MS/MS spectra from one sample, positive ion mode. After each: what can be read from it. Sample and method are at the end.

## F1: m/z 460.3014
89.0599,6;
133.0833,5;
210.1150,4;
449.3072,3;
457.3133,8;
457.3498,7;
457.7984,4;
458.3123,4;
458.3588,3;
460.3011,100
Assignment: Small ions: 89.0599 C4H9O2+. Commonly read as 89.0599 (polyethylene glycol unit), though other structures fit. No formula scored well. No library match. Elutes at 418 s.

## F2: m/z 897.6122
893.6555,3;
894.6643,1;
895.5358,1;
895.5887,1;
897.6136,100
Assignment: Ion formula probably C44H90NaO16+. This ion alone may not settle the call. Elutes at 418 s.

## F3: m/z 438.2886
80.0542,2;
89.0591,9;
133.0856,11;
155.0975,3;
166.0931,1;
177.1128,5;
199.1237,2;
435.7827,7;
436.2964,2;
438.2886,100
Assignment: Small ions: 133.0856 C6H13O3+, 89.0591 C4H9O2+. Commonly read as 133.0856 (polyethylene glycol unit), 89.0591 (polyethylene glycol unit), though other structures fit. No formula scored well. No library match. Elutes at 418 s.

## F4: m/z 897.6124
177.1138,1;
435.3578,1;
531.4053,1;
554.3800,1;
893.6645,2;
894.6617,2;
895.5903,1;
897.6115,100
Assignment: Ion formula probably C44H90NaO16+. This ion alone may not settle the call. Elutes at 419 s.

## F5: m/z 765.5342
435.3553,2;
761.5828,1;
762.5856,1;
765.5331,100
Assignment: Ion formula probably C38H78NaO13+. This ion alone may not settle the call. Elutes at 419 s.

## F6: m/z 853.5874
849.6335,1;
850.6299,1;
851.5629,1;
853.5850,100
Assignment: Ion formula probably C42H86NaO15+. This ion alone may not settle the call. Elutes at 419 s.

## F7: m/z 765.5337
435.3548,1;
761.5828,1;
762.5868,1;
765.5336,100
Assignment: Ion formula probably C38H78NaO13+. This ion alone may not settle the call. Elutes at 420 s.

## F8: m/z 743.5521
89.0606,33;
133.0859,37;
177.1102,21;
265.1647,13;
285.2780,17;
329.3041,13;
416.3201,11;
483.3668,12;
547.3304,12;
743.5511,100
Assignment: Ion formula probably C38H79O13+. This scan alone may not settle the call. Elutes at 420 s.
Chance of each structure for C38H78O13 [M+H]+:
14% CCCCCCCCCCCCCCOCCOCCOCCOCCOCCOCCOCCOCCOCCOCCOCCOCCO
86% something else

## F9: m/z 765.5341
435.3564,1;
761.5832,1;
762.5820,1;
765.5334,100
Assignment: Ion formula probably C38H78NaO13+. This ion alone may not settle the call. Elutes at 421 s.

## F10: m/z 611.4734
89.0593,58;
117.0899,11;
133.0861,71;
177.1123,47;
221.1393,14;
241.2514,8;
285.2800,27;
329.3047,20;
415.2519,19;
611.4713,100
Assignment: Fragment formulas: 415.2519 C18H39O10+, 329.3047 C20H41O3+, 241.2514 C16H33O+, 177.1123 C8H17O4+, 133.0861 C6H13O3+, 89.0593 C4H9O2+. Likely CCCCCCCCCCCCCCOCCOCCOCCOCCOCCOCCOCCOCCOCCO or a close isomer (C32H66O10, [M+H]+). Elutes at 424 s.
Chance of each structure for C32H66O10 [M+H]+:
72% CCCCCCCCCCCCCCOCCOCCOCCOCCOCCOCCOCCOCCOCCO
28% something else

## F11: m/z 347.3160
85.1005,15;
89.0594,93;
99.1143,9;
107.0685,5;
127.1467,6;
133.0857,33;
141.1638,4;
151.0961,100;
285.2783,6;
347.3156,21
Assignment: Fragment formulas: 151.0961 C6H15O4+, 85.1005 C6H13+. Likely 2-[2-(2-tetradecoxyethoxy)ethoxy]ethanol, CCCCCCCCCCCCCCOCCOCCOCCO or a close isomer (C20H42O4, [M+H]+). Class: Organooxygen compounds. Elutes at 430 s.
Chance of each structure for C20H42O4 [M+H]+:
72% 2-[2-(2-tetradecoxyethoxy)ethoxy]ethanol, CCCCCCCCCCCCCCOCCOCCOCCO
28% something else

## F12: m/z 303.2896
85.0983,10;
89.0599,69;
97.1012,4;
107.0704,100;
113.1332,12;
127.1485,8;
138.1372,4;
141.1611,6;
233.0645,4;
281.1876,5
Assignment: Ion formula probably C18H39O3+. This scan alone may not settle the call. Elutes at 431 s.
Chance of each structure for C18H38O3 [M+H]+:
10% 2-(2-tetradecoxyethoxy)ethanol, CCCCCCCCCCCCCCOCCOCCO
6% 2-methoxy-3-tetradecoxypropan-1-ol, CCCCCCCCCCCCCCOCC(CO)OC
5% 2-(2-tetradecan-4-yloxyethoxy)ethanol, CCCCCCCCCCC(CCC)OCCOCCO
3% 2-(2-tetradecan-7-yloxyethoxy)ethanol, CCCCCCCC(CCCCCC)OCCOCCO
3% 2-[2-(8-ethyldodecan-6-yloxy)ethoxy]ethanol, CCCCCC(CC(CC)CCCC)OCCOCCO
73% something else

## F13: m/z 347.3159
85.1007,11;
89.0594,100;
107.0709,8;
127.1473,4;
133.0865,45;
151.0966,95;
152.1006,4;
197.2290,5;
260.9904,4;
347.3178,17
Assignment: Assigned ions: 151.0966 C6H15O4+, 107.0709 C4H11O3+, 85.1007 C6H13+. Likely 2-[2-(2-tetradecoxyethoxy)ethoxy]ethanol, CCCCCCCCCCCCCCOCCOCCOCCO or a close isomer (C20H42O4, [M+H]+). Class: Organooxygen compounds. Elutes at 431 s.
Chance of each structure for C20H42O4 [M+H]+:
73% 2-[2-(2-tetradecoxyethoxy)ethoxy]ethanol, CCCCCCCCCCCCCCOCCOCCOCCO
27% something else

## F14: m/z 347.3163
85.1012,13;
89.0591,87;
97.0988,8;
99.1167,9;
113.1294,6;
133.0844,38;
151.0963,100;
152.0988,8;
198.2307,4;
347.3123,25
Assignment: Ion C20H43O4+, likely [M+H]+ of C20H42O4; structure open. This scan alone may not settle the call. Elutes at 432 s.
Chance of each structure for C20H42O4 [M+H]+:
34% 2-[2-(2-tetradecoxyethoxy)ethoxy]ethanol, CCCCCCCCCCCCCCOCCOCCOCCO
3% 2-[2-(2-tetradecan-5-yloxyethoxy)ethoxy]ethanol, CCCCCCCCCC(CCCC)OCCOCCOCCO
63% something else

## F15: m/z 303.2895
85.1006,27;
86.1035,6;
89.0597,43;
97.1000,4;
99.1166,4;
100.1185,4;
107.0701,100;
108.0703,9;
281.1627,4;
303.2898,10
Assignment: Fragment formulas: 107.0701 C4H11O3+, 99.1166 C7H15+, 85.1006 C6H13+. Tentatively 2-(2-tetradecoxyethoxy)ethanol, CCCCCCCCCCCCCCOCCOCCO or a related isomer (C18H38O3, [M+H]+). Elutes at 433 s.
Chance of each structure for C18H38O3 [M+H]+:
51% 2-(2-tetradecoxyethoxy)ethanol, CCCCCCCCCCCCCCOCCOCCO
49% something else
